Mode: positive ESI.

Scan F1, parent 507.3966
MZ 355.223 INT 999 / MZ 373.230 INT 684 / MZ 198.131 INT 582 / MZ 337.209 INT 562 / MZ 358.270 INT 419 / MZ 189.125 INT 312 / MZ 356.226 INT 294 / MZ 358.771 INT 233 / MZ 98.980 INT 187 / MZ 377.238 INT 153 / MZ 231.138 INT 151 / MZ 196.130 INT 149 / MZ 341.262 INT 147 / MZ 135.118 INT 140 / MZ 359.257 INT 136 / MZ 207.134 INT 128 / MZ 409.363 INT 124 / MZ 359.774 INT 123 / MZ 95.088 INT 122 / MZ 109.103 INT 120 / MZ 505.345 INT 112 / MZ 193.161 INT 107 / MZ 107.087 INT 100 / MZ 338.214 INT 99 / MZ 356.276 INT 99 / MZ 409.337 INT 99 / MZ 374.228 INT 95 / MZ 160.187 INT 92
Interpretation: Small ions: 135.118 C10H15+, 107.087 C8H11+. Retention time: 651 s.

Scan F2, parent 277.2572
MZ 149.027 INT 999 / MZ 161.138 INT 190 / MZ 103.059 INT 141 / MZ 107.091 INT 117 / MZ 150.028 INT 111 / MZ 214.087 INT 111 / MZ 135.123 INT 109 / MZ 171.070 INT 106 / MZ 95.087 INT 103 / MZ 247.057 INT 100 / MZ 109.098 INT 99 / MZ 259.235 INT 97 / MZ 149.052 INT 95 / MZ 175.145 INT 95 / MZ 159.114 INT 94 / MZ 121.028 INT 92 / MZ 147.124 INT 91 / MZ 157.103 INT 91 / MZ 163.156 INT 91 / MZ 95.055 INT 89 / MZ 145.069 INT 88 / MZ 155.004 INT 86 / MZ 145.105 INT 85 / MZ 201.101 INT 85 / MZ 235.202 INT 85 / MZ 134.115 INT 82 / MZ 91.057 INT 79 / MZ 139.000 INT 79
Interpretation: Small ions: 147.124 C5H15N4O+, 95.087 C7H11+. Retention time: 654 s.

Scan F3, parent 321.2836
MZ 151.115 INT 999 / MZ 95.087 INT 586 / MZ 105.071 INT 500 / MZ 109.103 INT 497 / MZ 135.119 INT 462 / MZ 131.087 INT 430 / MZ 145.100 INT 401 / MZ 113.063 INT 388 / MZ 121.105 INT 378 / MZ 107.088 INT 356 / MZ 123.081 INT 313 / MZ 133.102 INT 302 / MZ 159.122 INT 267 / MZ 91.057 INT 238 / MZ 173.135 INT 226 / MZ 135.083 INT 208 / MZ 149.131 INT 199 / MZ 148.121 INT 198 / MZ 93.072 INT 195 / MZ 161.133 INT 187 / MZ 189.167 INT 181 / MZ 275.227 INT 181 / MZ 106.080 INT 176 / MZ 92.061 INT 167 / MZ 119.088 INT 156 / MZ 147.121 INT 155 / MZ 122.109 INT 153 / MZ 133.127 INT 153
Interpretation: Small ions: 95.087 C7H11+. Retention time: 672 s.

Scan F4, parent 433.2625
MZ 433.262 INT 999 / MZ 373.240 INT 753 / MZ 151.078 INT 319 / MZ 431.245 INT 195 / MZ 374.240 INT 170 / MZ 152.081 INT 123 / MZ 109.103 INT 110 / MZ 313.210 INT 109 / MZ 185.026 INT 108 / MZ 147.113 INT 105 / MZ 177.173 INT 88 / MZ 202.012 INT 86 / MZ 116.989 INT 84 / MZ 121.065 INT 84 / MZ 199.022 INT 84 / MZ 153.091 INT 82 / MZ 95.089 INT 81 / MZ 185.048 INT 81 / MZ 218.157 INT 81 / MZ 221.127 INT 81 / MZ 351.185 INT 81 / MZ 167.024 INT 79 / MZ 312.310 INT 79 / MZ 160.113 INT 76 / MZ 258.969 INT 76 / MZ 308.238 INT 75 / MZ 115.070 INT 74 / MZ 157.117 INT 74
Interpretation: Precursor loses C2H4O2 to 373.240. Small ions: 109.103 C8H13+. Retention time: 680 s.

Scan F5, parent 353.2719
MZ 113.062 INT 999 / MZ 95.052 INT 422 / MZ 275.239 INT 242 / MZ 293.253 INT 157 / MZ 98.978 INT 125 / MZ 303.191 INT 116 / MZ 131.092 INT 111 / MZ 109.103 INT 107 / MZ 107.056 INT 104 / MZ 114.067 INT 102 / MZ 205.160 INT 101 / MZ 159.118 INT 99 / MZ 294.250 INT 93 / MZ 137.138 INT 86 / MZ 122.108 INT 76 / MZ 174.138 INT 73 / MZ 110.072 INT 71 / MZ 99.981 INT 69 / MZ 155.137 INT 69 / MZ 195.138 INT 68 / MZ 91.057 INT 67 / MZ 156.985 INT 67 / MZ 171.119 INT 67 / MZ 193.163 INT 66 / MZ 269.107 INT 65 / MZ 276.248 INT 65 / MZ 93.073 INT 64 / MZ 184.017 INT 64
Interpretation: Precursor loses C2H4O2 to 293.253. Small ions: 109.103 C8H13+. Retention time: 684 s.

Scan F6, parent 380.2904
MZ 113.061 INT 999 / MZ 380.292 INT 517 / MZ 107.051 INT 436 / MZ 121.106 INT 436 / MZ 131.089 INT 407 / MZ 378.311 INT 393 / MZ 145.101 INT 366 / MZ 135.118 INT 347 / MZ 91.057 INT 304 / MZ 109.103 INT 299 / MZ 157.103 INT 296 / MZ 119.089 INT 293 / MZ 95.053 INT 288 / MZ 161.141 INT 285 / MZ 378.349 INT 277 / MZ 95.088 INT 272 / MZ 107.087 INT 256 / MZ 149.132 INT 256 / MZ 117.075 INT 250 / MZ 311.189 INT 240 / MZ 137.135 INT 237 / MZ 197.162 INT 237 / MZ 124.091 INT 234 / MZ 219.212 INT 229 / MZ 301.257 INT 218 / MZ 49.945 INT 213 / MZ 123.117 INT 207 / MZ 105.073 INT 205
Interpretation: Small ions: 161.141 C6H17N4O+, 135.118 C10H15+, 109.103 C8H13+, 107.087 C8H11+. Retention time: 692 s.

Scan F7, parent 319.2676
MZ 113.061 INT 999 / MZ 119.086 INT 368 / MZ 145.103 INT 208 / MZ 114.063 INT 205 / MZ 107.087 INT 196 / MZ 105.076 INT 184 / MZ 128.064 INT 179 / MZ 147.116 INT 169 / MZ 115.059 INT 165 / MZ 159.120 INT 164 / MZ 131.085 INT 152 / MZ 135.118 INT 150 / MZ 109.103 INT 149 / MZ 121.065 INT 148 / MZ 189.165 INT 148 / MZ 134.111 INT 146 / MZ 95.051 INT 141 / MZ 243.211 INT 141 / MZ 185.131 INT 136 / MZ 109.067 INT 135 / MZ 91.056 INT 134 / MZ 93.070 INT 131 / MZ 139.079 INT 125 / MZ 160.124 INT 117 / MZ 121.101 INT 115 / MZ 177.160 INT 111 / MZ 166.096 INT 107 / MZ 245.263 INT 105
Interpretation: Small ions: 135.118 C10H15+, 109.103 C8H13+, 107.087 C8H11+. Retention time: 694 s.

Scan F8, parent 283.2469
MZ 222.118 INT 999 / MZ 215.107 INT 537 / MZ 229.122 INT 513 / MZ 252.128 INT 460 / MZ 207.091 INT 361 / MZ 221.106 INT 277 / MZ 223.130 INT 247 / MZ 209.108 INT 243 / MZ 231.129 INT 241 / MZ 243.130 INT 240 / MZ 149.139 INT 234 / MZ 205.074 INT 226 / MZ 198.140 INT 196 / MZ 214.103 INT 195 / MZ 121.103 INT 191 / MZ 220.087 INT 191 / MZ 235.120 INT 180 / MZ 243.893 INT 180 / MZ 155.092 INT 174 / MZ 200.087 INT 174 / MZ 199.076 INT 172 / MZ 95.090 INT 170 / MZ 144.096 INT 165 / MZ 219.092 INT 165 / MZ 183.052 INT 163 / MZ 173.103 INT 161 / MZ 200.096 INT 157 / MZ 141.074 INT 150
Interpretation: Small ions: 149.139 C5H17N4O+. Retention time: 700 s.

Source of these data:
Species: Homo sapiens
MS platform: maXis
Study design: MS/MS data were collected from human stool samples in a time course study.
Material: stool
Method: maXis instrument, MS/MS
Title: Human Stool Study from Human Stool
